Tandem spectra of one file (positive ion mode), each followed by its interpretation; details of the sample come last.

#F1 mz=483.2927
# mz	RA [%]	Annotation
81.070	2	C6H9+
95.085	3	C7H11+
105.034	3	C7H5O+
109.101	3	C8H13+
181.083	3	C8H14NaO3+
195.099	5	C9H16NaO3+
237.146	7	C12H22NaO3+
269.136	15	C12H22NaO5+
283.115	4	C12H20NaO6+
311.183	17	C15H28NaO5+ loss of C9H16O3
342.308	3
353.194	26	C17H30NaO6+ loss of C7H14O2
423.269	4
483.291	100	C24H44NaO8+ precursor
Assignment: Ion C24H44NaO8+, likely [M+Na]+ of C24H44O8; structure open. A better scan would help confirm this. tR 405 s.

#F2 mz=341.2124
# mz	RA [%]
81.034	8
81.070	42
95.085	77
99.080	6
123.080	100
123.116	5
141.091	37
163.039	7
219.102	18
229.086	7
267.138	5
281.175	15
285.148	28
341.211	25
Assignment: Low-mass fragments fit 141.091 C8H13O2+, 123.116 C9H15+, 123.080 C8H11O+, 99.080 C6H11O+, 95.085 C7H11+, 81.070 C6H9+, 81.034 C5H5O+. tR 406 s.

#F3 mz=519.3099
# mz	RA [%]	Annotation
105.033	66	C7H5O+
177.018	27	C9H5O4+
195.028	39	C9H7O5+
219.101	10	C13H15O3+
255.065	100	C15H11O4+
285.147	17
309.112	27	C19H17O4+
311.128	63	C19H19O4+
341.211	13	C22H29O3+ loss of C11H14O2
359.164	11	C24H23O3+ loss of C9H20O2
365.176	14	C23H25O4+ loss of C10H18O
377.174	68	C24H25O4+ loss of C9H18O
395.185	11	C24H27O5+ loss of C9H16
433.237	25	C28H33O4+ loss of C5H10O
Assignment: Ion C33H43O5+, likely [M+H]+ of C33H42O5; structure open. tR 408 s.

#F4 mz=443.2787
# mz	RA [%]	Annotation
81.070	64	C6H9+
95.085	100	C7H11+
109.101	41	C8H13+
119.085	47	C9H11+
121.101	37
123.080	56	C8H11O+
133.101	47	C10H13+
147.117	39	C11H15+
149.023	65	C8H5O3+
167.034	47	C8H7O4+
175.148	33	C13H19+
189.164	84	C14H21+
199.060	75	C9H11O5+
443.278	52	C27H39O5+ precursor
Assignment: Ion formula probably C27H39O5+. tR 408 s.

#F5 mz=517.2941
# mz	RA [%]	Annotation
69.070	13	C5H9+
81.070	10	C6H9+
93.070	7	C7H9+
95.085	14	C7H11+
105.033	100	C7H5O+
107.085	7	C8H11+
109.101	6	C8H13+
137.132	8	C10H17+
231.065	10	C13H11O4+
309.112	41	C19H17O4+
325.107	37	C19H17O5+ loss of C14H24
363.159	6	C23H23O4+ loss of C10H18O
393.169	6	C24H25O5+ loss of C9H16
449.232	30	C28H33O5+ loss of C5H8
Assignment: Ion C33H41O5+, likely [M+H]+ of C33H40O5; structure open. tR 409 s.

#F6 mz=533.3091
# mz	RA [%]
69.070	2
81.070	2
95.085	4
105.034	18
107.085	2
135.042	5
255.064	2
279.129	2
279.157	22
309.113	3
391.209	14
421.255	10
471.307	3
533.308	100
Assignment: Ion formula probably C30H45O8+. A better scan would help confirm this. tR 411 s.

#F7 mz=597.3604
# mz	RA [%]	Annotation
81.070	5	C6H9+
95.085	12	C7H11+
99.080	5	C6H11O+
123.080	9	C8H11O+
141.091	10	C8H13O2+
155.068	18	C6H12NaO3+
181.083	7	C8H14NaO3+
295.151	14	C14H24NaO5+
307.188	21	C16H28NaO4+
321.167	24	C16H26NaO5+
439.266	59	C22H40NaO7+ loss of C8H14O3
453.246	10	C22H38NaO8+ loss of C8H16O2
465.282	25	C24H42NaO7+ loss of C6H12O3
597.360	100	C30H54NaO10+ precursor
Assignment: Ion formula probably C30H54NaO10+. This ion alone may not settle the call. tR 412 s.

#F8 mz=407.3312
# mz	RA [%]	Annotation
81.070	47	C6H9+
95.086	85	C7H11+
107.086	42	C8H11+
109.101	72	C8H13+
119.086	29	C9H11+
121.101	38
123.117	31	C9H15+
135.117	29	C10H15+
147.117	30	C11H15+
153.055	47
159.117	34	C12H15+
161.132	28	C12H17+
201.091	32
311.200	100
Assignment: The ion is C29H43O+. tR 415 s.

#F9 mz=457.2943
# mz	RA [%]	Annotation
81.070	65	C6H9+
93.070	41	C7H9+
95.085	100	C7H11+
107.085	63	C8H11+
109.101	85	C8H13+
119.085	46	C9H11+
121.101	61
123.117	43	C9H15+
133.101	47	C10H13+
135.117	52	C10H15+
147.117	54	C11H15+
149.023	42	C8H5O3+
199.060	49	C9H11O5+
203.179	50	C15H23+
Assignment: The ion is C28H41O5+. A better scan would help confirm this. tR 416 s.

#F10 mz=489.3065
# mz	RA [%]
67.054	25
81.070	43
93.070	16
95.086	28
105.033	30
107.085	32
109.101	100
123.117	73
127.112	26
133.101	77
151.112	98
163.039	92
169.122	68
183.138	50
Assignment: Low-mass fragments fit 169.122 C10H17O2+, 151.112 C10H15O+, 133.101 C10H13+, 127.112 C8H15O+, 123.117 C9H15+, 109.101 C8H13+, 107.085 C8H11+, 95.086 C7H11+, 93.070 C7H9+, 81.070 C6H9+, 67.054 C5H7+. tR 417 s.

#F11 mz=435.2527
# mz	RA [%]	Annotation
105.033	4	C7H5O+
177.018	21	C9H5O4+
195.029	44
233.045	2
233.081	4	C13H13O4+
243.065	3
255.065	100	C15H11O4+ loss of C13H24
311.092	9
311.127	74	C19H19O4+ loss of C9H16
379.190	15	C24H27O4+ loss of C4H8
Assignment: Ion C28H35O4+, likely [M+H]+ of C28H34O4; structure open. tR 417 s.

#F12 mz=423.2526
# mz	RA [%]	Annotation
81.070	54	C6H9+
93.070	43	C7H9+
95.085	100	C7H11+
107.085	65	C8H11+
109.101	67	C8H13+
119.085	49	C9H11+
121.101	58
133.101	41	C10H13+
135.117	48	C10H15+
147.117	48	C11H15+
149.132	43	C11H17+
153.055	68	C8H9O3+
161.132	43	C12H17+
423.252	45	C27H35O4+ precursor
Assignment: Ion formula probably C27H35O4+. tR 417 s.

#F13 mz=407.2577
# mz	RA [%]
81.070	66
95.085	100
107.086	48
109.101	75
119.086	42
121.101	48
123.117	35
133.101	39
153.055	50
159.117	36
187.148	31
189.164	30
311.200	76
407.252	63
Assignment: Candidate ion formulas, none certain: C27H35O3+, score 0.88. If C27H35O3+: fragment formulas: 311.200 C21H27O2+, 189.164 C14H21+, 187.148 C14H19+, 159.117 C12H15+, 153.055 C8H9O3+, 133.101 C10H13+, 123.117 C9H15+, 119.086 C9H11+, 109.101 C8H13+, 107.086 C8H11+, 95.085 C7H11+, 81.070 C6H9+. tR 420 s.

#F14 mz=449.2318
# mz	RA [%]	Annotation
69.070	15	C5H9+
105.033	100	C7H5O+
229.122	4	C15H17O2+
231.065	34	C13H11O4+
249.075	12	C13H13O5+
271.133	41	C17H19O3+ loss of C11H14O2
285.112	19	C17H17O4+ loss of C11H16O
309.112	94	C19H17O4+ loss of C9H16O
325.107	20	C19H17O5+ loss of C9H16
347.128	5	C22H19O4+ loss of C6H14O
363.159	78	C23H23O4+ loss of C5H10O
393.170	5	C24H25O5+ loss of C4H8
431.220	5	C28H31O4+ loss of H2O
449.231	6	C28H33O5+ precursor
Assignment: Ion C28H33O5+, likely [M+H]+ of C28H32O5; structure open. tR 420 s.

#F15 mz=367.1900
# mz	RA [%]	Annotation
105.070	9	C8H9+
107.086	10	C8H11+
147.117	8	C11H15+
153.055	56	C8H9O3+
159.117	22	C12H15+
161.132	53	C12H17+
167.070	9	C9H11O3+
177.018	16	C9H5O4+ loss of C14H22
193.086	9	C11H13O3+ loss of C12H14O
195.029	33
201.164	15	C15H21+ loss of C8H6O4
215.179	9	C16H23+ loss of C7H4O4
255.065	84	C15H11O4+ loss of C8H16
311.128	100	C19H19O4+ loss of C4H8
Assignment: Ion formula probably C23H27O4+. tR 421 s.
Ranked candidates for C23H26O4 [M+H]+: 13% Clusiaphenone B, CC(C)=CCc1c(O)c(CC=C(C)C)c(O)c(C(=O)c2ccccc2)c1O; 87% something else

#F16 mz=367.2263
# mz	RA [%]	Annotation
95.086	14	C7H11+
105.070	14	C8H9+
107.086	17	C8H11+
119.085	13	C9H11+
147.117	24	C11H15+
149.132	20	C11H17+
153.055	67	C8H9O3+
159.117	28	C12H15+
161.132	69	C12H17+
195.029	33
201.164	20	C15H21+ loss of C9H10O3
255.065	77
311.127	100
367.229	21	C24H31O3+ precursor
Assignment: The ion is C24H31O3+. A better scan would help confirm this. tR 423 s.

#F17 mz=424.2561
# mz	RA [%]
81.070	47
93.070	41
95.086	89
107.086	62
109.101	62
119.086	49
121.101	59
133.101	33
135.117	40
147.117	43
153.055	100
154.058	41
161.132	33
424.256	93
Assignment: Low-mass fragments fit 161.132 C12H17+, 153.055 C8H9O3+, 147.117 C11H15+, 135.117 C10H15+, 133.101 C10H13+, 119.086 C9H11+, 109.101 C8H13+, 107.086 C8H11+, 95.086 C7H11+, 93.070 C7H9+, 81.070 C6H9+. tR 423 s.

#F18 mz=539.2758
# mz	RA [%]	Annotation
315.063	7	C18H12NaO4+
317.079	3
330.086	6
331.094	100	C19H16NaO4+
332.103	3
385.140	4
455.183	17	C27H28NaO5+ loss of C6H12
470.206	19	C28H31NaO5+•
471.214	5	C28H32NaO5+ loss of C5H8
539.276	10	C33H40NaO5+ precursor
Assignment: Ion formula probably C33H40NaO5+. This ion alone may not settle the call. tR 423 s.

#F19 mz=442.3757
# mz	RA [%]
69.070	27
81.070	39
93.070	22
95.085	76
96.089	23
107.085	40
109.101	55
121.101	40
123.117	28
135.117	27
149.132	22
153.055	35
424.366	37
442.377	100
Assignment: The ion is C30H49O2+. The selected precursor is its M+1 isotope peak. tR 424 s.

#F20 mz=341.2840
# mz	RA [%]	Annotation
81.070	31	C6H9+
95.086	100	C7H11+
105.033	12	C7H5O+
107.086	13	C8H11+
109.101	16	C8H13+
121.101	16
123.080	45	C8H11O+
123.117	14	C9H15+
135.117	16	C10H15+
141.091	61
147.117	17	C11H15+ loss of C13H22O
217.086	29
323.273	17	C24H35+ loss of H2O
341.283	39	C24H37O+ precursor
Assignment: Ion formula probably C24H37O+. tR 426 s.

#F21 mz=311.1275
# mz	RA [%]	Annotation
105.033	5	C7H5O+
109.028	2
177.018	22	C9H5O4+ loss of C10H14
195.029	90
233.081	5	C13H13O4+ loss of C6H6
251.055	3
251.091	2
255.065	100	C15H11O4+ loss of C4H8
311.127	39	C19H19O4+ precursor
Assignment: Ion formula probably C19H19O4+. May be an in-source fragment. tR 427 s.

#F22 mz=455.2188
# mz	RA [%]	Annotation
95.085	22	C7H11+
107.085	15	C8H11+
109.101	16	C8H13+
121.101	14
133.101	12	C10H13+
135.117	12	C10H15+
147.117	13	C11H15+
189.164	14	C14H21+
207.174	12	C14H23O+
233.154	12	C15H21O2+
331.094	46	C19H16NaO4+ loss of C9H16
343.094	28	C20H16NaO4+ loss of C8H16
387.156	69	C23H24NaO4+ loss of C5H8
455.219	100	C28H32NaO4+ precursor
Assignment: Ion C28H32NaO4+, likely [M+Na]+ of C28H32O4; structure open. Likely class: Benzene and substituted derivatives. This ion alone may not settle the call. tR 428 s.

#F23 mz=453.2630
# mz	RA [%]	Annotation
81.069	3
95.084	4
105.032	6
107.084	3
109.100	4
113.058	11
121.100	3
177.018	4
195.029	22	C9H7O5+
255.065	67	C15H11O4+ loss of C13H26O
311.128	100	C19H19O4+ loss of C9H18O
379.190	10	C24H27O4+ loss of C4H10O
397.201	5	C24H29O5+ loss of C4H8
435.257	4
Assignment: Ion C28H37O5+, likely [M+H]+ of C28H36O5; structure open. tR 429 s.

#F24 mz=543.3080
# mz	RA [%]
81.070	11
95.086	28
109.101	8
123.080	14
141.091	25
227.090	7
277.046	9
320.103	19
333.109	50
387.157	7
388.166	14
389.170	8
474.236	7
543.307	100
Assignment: Low-mass fragments fit 141.091 C8H13O2+, 123.080 C8H11O+, 109.101 C8H13+, 95.086 C7H11+, 81.070 C6H9+. tR 429 s.

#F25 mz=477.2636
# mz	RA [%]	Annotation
57.070	8	C4H9+
67.055	11	C5H7+
69.070	21	C5H9+
81.070	43	C6H9+
95.049	26	C6H7O+
95.086	47	C7H11+
105.033	38	C7H5O+
113.060	25	C6H9O2+
137.132	24	C10H17+
207.029	19	C10H7O5+
255.065	9	C15H11O4+
285.076	100	C16H13O5+ loss of C14H24
341.138	10	C20H21O5+ loss of C10H16
477.264	13	C30H37O5+ precursor
Assignment: Ion formula probably C30H37O5+. tR 430 s.

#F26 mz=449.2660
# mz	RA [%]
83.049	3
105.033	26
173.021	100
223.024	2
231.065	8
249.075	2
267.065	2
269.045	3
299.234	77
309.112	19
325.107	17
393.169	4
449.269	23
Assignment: Candidate ion formulas, none certain: C27H38NaO4+, score 0.09. tR 430 s.

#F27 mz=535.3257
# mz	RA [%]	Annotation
57.070	3	C4H9+
69.070	6	C5H9+
81.070	20	C6H9+
95.086	18	C7H11+
105.034	26	C7H5O+
137.132	10	C10H17+
295.150	3
309.112	5
327.123	4
363.159	5
381.169	20
393.225	17	C20H34NaO6+ loss of C8H14O2
473.322	4	C27H46NaO5+ loss of CH2O3
535.324	100	C28H48NaO8+ precursor
Assignment: Ion formula probably C28H48NaO8+. tR 431 s.

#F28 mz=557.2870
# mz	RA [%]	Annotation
81.070	3	C6H9+
95.085	5	C7H11+
265.047	5	C14H10NaO4+
279.026	5	C14H8NaO5+
331.094	4	C19H16NaO4+
334.081	3
347.089	49	C19H16NaO5+
349.104	6	C19H18NaO5+
387.157	7	C23H24NaO4+ loss of C10H18O2
470.206	8	C28H31NaO5+•
471.214	17	C28H32NaO5+ loss of C5H10O
488.217	9	C28H33NaO6+•
489.224	9	C28H34NaO6+ loss of C5H8
557.287	100	C33H42NaO6+ precursor
Assignment: Ion formula probably C33H42NaO6+. tR 431 s.

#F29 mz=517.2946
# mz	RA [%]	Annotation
81.070	14	C6H9+
95.085	16	C7H11+
105.033	100	C7H5O+
137.132	8	C10H17+
223.023	8
231.065	11	C13H11O4+
241.049	7	C14H9O4+
269.044	9	C15H9O5+
283.096	7	C17H15O4+
309.112	31	C19H17O4+
325.107	69	C19H17O5+ loss of C14H24
363.159	12	C23H23O4+ loss of C10H18O
381.169	10	C23H25O5+ loss of C10H16
449.232	11	C28H33O5+ loss of C5H8
Assignment: Ion C33H41O5+, likely [M+H]+ of C33H40O5; structure open. tR 431 s.

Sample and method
Source given for the study: environmental samples
MS platform: Q Exactive
Sample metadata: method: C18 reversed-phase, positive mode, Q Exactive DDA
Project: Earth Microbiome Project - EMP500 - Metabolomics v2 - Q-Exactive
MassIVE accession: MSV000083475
